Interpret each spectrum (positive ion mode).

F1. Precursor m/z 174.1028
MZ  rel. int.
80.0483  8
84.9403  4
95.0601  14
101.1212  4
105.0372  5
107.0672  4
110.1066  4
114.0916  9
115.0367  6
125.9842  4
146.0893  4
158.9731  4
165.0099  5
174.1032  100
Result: Likely formula C10H11N3 ([M+H]+, ion C10H12N3+). Retention 76 s.

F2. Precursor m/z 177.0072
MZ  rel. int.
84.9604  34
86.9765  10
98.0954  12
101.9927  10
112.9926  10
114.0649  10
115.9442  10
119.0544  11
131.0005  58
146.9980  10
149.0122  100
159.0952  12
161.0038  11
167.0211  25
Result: Losses from the precursor: CO to 149.0122, CH2O2 to 131.0005. Retention 96 s.

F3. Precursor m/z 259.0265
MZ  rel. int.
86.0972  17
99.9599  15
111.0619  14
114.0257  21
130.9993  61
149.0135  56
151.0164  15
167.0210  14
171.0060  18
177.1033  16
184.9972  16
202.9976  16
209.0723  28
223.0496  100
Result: Losses from the precursor: HCl to 223.0496. Retention 133 s.

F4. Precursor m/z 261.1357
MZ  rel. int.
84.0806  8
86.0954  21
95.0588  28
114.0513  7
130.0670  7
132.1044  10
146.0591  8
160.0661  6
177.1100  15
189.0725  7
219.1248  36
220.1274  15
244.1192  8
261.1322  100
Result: Losses from the precursor: C2H2O to 219.1248. Small ions: 84.0806 C5H10N+. Retention 155 s.

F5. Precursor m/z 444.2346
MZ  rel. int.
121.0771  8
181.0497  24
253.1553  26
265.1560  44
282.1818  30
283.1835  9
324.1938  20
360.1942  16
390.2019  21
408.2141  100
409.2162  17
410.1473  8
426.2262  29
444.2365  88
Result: Losses from the precursor: 3 H2O to 390.2019, C6H10O5 to 282.1818. Formula candidates: C18H39NO9P+ (78% of fragment height); C23H35NNaO6+ (68% of fragment height). Retention 157 s.

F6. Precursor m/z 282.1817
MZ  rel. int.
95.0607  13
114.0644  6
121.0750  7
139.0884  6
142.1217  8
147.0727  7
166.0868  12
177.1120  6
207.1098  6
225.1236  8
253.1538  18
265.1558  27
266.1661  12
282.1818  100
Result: Ion formula probably C14H24N3O3+. Retention 159 s.

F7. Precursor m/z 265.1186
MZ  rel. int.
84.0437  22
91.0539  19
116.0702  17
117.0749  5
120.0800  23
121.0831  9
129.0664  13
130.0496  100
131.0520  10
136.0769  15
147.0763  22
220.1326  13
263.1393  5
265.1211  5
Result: Likely Phenylacetylglutamine, NC(=O)CCC(NC(=O)Cc1ccccc1)C(=O)O (C13H16N2O4, [M+H]+). Class: Carboxylic acids and derivatives. Retention 161 s.
Possible structures for C13H16N2O4 [M+H]+ (probability): Phenylacetylglutamine, NC(=O)CCC(NC(=O)Cc1ccccc1)C(=O)O 0.80; something else 0.20
Assigned peaks: 84.0437: C4H6NO+ (loss of C9H11NO3); 91.0539: C7H7+ benzyl/tropylium; 116.0702: C5H10NO2+ (loss of C8H7NO2); 120.0800: C8H10N+ (loss of C5H7NO4); 129.0664: C5H9N2O2+ (loss of C8H8O2); 130.0496: C5H8NO3+ (piece *C(CCC(N)=O)C(=O)O); 147.0763: C5H11N2O3+ (piece *NC(CCC(N)=O)C(=O)O); 265.1211: C13H17N2O4+ precursor

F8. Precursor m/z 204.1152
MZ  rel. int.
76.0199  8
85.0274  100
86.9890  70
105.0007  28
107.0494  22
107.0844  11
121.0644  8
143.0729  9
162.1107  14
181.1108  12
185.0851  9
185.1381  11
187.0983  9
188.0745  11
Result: Small ions: 107.0494 C7H7O+. Retention 162 s.

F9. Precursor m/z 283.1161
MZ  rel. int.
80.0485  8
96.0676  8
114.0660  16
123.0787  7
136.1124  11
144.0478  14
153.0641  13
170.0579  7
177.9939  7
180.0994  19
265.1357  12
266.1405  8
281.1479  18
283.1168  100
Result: Small ions: 136.1124 C9H14N+, 114.0660 C4H8N3O+. Retention 165 s.

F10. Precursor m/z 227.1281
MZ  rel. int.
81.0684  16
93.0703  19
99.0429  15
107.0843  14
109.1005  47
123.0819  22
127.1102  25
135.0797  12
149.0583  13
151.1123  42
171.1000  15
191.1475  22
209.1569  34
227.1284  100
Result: The ion is C12H19O4+. A better scan would help confirm this. Retention 174 s.

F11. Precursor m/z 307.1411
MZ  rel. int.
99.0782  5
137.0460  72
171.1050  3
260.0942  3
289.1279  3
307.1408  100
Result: Likely formula C14H18N4O4 ([M+H]+, ion C14H19N4O4+). Retention 177 s.
Possible structures for C14H18N4O4 [M+H]+ (probability): O=C(O)CCCCCCCC(=O)n1cnc2c(=O)[nH]cnc21 (in silico) 0.14; CCCC(=O)C(O)C1CCC(n2cnc3c(=O)[nH]cnc32)O1 0.05; CC(C)C(=O)OCC1CCC(n2cnc3c(=O)[nH]cnc32)O1 0.03; something else 0.78
Assigned peaks: 137.0460: C5H5N4O+ (loss of C9H14O3); 307.1408: C14H19N4O4+ precursor

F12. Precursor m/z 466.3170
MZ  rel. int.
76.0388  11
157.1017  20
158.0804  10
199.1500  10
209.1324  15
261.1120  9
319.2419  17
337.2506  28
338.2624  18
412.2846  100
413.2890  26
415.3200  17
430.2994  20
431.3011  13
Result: Likely glycocholic acid, CC(CCC(=O)NCC(=O)O)C1CCC2C3C(O)CC4CC(O)CCC4(C)C3CC(O)C12C (C26H43NO6, [M+H]+). Retention 209 s.
Possible structures for C26H43NO6 [M+H]+ (probability): glycocholic acid, CC(CCC(=O)NCC(=O)O)C1CCC2C3C(O)CC4CC(O)CCC4(C)C3CC(O)C12C 0.85; something else 0.15
Assigned peaks: 76.0388: C2H6NO2+; 157.1017: C12H13+; 158.0804: C7H12NO3+ (piece *C(C)CCC(=O)NCC(=O)O); 209.1324: C16H17+; 319.2419: C24H31+ (loss of C2H13NO6); 412.2846: C26H38NO3+ (loss of 3 H2O); 431.3011: C26H41NO4+•

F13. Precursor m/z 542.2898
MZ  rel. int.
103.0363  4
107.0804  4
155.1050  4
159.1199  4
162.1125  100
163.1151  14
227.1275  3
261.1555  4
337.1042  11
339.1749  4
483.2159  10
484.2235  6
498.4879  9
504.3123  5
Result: Losses from the precursor: C3H9N to 483.2159. Small ions: 162.1125 C7H16NO3+. Retention 222 s.

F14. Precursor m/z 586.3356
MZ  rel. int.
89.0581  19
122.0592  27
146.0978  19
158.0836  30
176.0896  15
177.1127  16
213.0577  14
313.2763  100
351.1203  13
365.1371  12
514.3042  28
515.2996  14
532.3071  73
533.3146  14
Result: Ion formula probably C26H53NO11P+. A better scan would help confirm this. Retention 299 s.

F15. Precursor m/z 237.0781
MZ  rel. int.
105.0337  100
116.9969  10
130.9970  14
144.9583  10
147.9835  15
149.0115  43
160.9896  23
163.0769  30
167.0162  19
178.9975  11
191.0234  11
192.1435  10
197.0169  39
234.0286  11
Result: Losses from the precursor: C2H2O3 to 163.0769. Retention 328 s.

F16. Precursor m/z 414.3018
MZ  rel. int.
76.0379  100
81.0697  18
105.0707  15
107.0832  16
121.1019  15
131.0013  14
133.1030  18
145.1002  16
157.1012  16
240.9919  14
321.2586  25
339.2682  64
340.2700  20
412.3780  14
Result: Losses from the precursor: C2H5NO2 to 339.2682. Small ions: 157.1012 C12H13+, 81.0697 C6H9+. Retention 380 s.

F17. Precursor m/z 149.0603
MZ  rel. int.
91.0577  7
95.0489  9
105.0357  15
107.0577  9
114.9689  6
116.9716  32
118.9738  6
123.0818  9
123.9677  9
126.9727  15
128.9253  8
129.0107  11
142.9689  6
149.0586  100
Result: The ion is C9H9O2+. A better scan would help confirm this. Retention 456 s.

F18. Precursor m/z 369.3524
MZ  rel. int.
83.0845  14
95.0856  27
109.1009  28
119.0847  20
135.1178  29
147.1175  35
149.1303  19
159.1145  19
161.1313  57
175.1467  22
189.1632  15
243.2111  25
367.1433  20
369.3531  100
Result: The ion is C27H45+. Retention 566 s.

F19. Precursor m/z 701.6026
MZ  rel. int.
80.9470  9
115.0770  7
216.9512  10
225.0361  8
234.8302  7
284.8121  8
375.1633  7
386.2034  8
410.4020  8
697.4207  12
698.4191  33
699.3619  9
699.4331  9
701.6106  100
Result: Unknown. Retention 600 s.

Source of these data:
Organism: Homo sapiens
Mass spectrometer: maXis
Study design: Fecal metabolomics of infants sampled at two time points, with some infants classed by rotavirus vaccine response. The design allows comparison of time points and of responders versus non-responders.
Material: stool
Recent antibiotic use: <1 month
Extract: ethanol extraction
Dataset: CMI - UVA Fecal Metabolomics 10.11.2018
Repository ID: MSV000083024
